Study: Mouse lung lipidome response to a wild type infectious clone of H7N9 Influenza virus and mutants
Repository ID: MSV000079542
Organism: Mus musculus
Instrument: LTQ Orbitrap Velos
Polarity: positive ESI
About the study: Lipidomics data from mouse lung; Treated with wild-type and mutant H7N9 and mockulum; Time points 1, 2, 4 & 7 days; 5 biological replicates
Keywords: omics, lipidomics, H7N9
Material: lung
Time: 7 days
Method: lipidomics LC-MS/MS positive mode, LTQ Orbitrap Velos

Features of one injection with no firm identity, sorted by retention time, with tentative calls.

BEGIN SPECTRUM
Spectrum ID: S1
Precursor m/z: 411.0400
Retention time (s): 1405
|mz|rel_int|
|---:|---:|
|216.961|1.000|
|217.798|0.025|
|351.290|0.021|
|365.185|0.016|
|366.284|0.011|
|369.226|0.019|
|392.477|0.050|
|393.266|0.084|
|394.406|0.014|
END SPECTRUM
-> [M+H]+ of C15H14N4O6S2; best candidate, uncertain: ceftibuten, Nc1nc(C(=CCC(=O)O)C(=O)NC2C(=O)N3C(C(=O)O)=CCSC23)cs1.
Annotated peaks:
  216.961: C7H5O4S2+
Possible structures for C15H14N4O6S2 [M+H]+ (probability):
  62% ceftibuten, Nc1nc(C(=CCC(=O)O)C(=O)NC2C(=O)N3C(C(=O)O)=CCSC23)cs1
  38% something else

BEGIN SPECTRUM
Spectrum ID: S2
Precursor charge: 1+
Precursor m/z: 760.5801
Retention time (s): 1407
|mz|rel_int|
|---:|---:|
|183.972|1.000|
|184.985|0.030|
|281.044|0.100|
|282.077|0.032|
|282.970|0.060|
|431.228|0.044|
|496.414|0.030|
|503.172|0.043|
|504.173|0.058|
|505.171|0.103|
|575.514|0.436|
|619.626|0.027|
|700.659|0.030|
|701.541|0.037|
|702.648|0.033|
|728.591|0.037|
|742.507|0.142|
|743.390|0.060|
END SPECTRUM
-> Best ion formula, uncertain: C42H83NO8P+. This scan alone may not settle the call. Some main peaks are unassigned, so the spectrum may be mixed.

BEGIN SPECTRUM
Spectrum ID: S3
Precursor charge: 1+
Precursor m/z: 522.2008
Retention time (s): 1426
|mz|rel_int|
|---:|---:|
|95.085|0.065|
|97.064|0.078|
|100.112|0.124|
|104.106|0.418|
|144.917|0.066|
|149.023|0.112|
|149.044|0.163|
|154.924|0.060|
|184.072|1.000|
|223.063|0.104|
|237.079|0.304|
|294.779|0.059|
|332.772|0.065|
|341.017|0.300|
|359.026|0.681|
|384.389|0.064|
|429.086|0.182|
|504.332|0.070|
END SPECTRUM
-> Low-mass fragments fit 104.106 C5H14NO+, 100.112 C6H14N+, 95.085 C7H11+.

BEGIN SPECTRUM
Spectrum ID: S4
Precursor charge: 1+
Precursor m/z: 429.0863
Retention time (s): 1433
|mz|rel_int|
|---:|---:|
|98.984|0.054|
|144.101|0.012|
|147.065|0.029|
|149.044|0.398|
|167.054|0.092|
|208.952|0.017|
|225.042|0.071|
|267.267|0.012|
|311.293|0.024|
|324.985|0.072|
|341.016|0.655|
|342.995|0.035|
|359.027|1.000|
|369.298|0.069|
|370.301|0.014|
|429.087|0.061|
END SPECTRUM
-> Reads as siloxane background ion.

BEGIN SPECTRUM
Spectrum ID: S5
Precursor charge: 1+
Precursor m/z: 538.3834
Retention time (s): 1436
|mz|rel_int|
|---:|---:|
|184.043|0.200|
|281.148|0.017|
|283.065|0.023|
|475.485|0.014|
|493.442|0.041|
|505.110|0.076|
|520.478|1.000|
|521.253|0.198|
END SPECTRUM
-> Best ion formula, uncertain: C27H57NO7P+. Some main peaks are unassigned, so the spectrum may be mixed.

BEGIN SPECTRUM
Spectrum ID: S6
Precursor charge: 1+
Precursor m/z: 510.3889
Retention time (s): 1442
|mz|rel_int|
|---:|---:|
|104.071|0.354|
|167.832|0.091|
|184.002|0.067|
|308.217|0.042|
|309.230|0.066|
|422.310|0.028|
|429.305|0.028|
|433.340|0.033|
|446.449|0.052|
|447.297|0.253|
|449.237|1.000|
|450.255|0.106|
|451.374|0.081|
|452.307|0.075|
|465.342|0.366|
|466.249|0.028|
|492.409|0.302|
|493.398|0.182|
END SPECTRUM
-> Best ion formula, uncertain: C26H57NO6P+. Some main peaks are unassigned, so the spectrum may be mixed.

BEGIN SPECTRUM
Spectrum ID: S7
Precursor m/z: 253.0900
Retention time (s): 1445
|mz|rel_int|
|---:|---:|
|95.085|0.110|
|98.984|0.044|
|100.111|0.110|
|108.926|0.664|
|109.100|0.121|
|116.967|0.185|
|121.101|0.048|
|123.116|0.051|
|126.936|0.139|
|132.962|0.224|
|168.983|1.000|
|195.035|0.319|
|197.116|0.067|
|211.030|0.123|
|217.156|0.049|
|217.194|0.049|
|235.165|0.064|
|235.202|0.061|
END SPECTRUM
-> Low-mass fragments fit 123.116 C9H15+, 109.100 C8H13+, 95.085 C7H11+.

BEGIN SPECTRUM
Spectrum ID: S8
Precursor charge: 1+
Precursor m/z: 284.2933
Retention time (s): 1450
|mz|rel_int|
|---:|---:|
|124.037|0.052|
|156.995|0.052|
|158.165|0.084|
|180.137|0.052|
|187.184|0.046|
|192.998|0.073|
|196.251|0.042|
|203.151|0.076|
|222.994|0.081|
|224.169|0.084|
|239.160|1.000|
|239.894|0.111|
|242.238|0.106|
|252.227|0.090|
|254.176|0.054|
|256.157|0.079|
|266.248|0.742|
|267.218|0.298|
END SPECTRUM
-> Best ion formula, uncertain: C18H38NO+.

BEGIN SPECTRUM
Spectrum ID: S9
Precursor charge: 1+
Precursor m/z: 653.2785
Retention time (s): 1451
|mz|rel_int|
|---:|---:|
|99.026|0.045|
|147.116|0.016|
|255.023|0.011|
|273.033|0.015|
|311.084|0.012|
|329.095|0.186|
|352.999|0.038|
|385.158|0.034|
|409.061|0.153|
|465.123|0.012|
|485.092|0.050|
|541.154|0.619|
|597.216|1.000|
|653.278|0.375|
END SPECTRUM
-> Candidate ion formulas, none certain: C29H49O14S+ (93% of fragment height); C36H42N2NaO8+ (95% of fragment height). Neutral losses: C4H8 to 597.216.

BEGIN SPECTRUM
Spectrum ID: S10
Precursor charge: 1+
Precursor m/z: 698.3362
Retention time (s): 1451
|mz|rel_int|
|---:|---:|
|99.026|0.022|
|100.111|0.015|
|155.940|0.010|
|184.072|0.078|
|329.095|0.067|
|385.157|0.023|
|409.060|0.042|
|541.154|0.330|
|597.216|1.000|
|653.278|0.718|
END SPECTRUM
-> Candidate ion formulas, none certain: C34H52NO14+ (93% of fragment height); C38H49N3NaO8+ (93% of fragment height). Neutral losses: C2H7N to 653.278.

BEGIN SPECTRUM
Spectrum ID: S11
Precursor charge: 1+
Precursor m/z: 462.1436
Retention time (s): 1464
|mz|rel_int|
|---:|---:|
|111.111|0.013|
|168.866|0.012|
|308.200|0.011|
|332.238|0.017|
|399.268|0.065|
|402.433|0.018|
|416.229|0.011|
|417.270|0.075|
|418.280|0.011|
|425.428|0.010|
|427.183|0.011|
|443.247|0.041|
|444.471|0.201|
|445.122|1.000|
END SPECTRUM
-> Reads as siloxane background ion. This scan alone may not settle the call.

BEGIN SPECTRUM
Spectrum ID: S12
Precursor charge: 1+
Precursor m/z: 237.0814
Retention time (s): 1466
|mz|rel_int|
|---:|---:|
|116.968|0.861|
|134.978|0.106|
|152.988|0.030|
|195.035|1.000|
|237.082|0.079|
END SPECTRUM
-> Probably not a sample metabolite as such: calcium adduct ion, CaC8H21O3S+.

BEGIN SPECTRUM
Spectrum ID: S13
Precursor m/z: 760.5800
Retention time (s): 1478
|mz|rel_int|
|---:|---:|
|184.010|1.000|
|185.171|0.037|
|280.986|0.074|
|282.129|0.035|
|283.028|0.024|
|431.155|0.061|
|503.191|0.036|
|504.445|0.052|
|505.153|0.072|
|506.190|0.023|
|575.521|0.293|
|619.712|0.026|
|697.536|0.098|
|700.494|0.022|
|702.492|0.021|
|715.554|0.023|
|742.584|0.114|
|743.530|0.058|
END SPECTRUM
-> The ion is C42H83NO8P+. This scan alone may not settle the call.

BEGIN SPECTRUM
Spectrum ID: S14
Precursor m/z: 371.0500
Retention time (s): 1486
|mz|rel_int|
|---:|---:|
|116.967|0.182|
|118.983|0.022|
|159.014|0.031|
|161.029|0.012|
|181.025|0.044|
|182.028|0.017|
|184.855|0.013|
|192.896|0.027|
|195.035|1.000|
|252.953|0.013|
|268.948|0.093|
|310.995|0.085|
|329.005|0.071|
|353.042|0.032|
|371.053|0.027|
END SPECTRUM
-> Reads as metal adduct ion. This scan alone may not settle the call.

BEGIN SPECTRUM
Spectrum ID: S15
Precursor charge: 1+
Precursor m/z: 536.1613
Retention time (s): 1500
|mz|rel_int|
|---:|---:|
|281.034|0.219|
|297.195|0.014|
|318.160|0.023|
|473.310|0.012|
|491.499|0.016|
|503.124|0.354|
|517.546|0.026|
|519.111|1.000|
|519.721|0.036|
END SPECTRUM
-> Reads as siloxane background ion. This scan alone may not settle the call.

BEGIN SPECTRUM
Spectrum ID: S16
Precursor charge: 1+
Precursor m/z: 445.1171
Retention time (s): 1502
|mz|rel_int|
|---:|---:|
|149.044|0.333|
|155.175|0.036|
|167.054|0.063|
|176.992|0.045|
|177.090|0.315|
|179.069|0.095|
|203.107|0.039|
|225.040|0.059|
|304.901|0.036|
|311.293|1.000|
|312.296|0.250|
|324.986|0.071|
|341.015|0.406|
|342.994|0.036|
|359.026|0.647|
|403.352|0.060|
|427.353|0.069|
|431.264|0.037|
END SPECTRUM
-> Reads as siloxane background ion.

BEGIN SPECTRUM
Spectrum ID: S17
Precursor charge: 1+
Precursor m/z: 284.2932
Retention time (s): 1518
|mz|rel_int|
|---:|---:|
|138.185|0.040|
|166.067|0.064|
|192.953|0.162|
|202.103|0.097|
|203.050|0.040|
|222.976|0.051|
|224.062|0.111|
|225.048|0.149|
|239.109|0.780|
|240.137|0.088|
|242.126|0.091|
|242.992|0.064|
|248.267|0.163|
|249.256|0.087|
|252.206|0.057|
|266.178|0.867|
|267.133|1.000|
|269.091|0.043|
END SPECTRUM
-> Best ion formula, uncertain: C18H38NO+. Some main peaks are unassigned, so the spectrum may be mixed.

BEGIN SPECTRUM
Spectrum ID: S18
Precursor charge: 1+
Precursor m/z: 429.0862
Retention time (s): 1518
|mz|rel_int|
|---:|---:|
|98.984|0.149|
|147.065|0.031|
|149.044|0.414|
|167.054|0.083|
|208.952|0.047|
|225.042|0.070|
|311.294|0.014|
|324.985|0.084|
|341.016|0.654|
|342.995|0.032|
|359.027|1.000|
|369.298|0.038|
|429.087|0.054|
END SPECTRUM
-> Reads as siloxane background ion.

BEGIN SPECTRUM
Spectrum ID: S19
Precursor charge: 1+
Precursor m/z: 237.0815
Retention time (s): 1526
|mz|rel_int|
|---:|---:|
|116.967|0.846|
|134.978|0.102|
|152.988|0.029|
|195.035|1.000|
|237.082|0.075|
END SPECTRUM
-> Probably not a sample metabolite as such: calcium adduct ion, CaC8H21O3S+.

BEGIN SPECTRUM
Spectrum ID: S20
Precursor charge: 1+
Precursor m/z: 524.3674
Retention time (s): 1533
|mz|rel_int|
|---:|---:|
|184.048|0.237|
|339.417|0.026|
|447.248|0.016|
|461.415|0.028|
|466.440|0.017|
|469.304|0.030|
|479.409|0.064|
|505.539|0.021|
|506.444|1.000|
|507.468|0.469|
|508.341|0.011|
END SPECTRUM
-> The ion is C26H55NO7P+. Some main peaks are unassigned, so the spectrum may be mixed.

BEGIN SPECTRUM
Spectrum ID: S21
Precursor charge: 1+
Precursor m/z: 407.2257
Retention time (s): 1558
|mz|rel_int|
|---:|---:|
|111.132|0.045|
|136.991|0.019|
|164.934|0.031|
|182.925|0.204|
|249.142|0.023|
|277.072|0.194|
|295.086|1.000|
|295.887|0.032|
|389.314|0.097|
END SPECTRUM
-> The ion is C20H39O4S2+. This scan alone may not settle the call. Some main peaks are unassigned, so the spectrum may be mixed.

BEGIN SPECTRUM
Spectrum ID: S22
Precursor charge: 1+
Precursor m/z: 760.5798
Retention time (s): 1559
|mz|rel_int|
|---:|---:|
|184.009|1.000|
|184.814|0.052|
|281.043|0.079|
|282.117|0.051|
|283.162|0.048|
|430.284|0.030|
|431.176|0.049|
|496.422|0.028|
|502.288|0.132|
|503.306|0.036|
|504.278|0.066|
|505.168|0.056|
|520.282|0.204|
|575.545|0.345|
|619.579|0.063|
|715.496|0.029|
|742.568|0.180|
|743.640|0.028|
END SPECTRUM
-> The ion is C42H83NO8P+. This scan alone may not settle the call.

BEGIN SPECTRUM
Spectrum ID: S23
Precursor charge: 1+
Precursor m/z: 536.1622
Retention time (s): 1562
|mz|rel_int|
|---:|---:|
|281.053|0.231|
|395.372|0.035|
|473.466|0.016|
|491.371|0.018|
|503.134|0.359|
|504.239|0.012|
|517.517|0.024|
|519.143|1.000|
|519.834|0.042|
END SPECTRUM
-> Reads as siloxane background ion. This scan alone may not settle the call.

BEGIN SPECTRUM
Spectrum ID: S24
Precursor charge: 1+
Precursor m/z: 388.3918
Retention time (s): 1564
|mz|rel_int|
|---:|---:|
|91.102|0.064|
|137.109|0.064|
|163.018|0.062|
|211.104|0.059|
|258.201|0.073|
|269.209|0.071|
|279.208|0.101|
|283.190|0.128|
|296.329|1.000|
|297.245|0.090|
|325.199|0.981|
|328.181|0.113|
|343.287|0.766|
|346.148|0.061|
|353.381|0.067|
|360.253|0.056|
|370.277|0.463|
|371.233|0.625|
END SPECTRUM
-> [M]+ of C27H50N; a weak lead is N-Benzyldimethylstearyl ammonium, CCCCCCCCCCCCCCCCCC[N+](C)(C)Cc1ccccc1 or something close to it.

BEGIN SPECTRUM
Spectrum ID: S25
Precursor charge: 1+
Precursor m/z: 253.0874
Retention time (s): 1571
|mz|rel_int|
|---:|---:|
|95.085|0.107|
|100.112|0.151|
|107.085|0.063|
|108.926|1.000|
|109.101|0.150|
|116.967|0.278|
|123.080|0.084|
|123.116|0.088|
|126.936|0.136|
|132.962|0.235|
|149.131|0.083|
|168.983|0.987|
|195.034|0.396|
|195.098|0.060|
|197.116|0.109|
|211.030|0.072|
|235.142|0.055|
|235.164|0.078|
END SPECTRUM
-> Low-mass fragments fit 149.131 C11H17+, 123.116 C9H15+, 109.101 C8H13+, 107.085 C8H11+, 95.085 C7H11+.
